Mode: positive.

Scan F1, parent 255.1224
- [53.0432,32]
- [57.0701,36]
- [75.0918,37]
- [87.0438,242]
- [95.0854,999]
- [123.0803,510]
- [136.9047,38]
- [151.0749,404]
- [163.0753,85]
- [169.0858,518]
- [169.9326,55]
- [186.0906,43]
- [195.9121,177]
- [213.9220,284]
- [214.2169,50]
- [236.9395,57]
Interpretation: Mass differences fit C5H8O4 to 123.0803. C13H19O5+; most likely C13H18O5 as [M+H]+. No structure assigned. (p = 0.73). Observed at 306 s.

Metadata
Listed for the study as a whole: Bacteria, Fungi
Instrument: Q Exactive Plus
Study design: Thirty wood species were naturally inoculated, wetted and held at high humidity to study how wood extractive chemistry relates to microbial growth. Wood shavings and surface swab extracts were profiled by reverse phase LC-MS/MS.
Method: reverse phase LC-MS/MS, Q Exactive Plus
Material: wood shavings extract
Extract: 50% methanol soak
Data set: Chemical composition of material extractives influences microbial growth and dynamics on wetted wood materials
Tags: metabolomics, built environment, wood
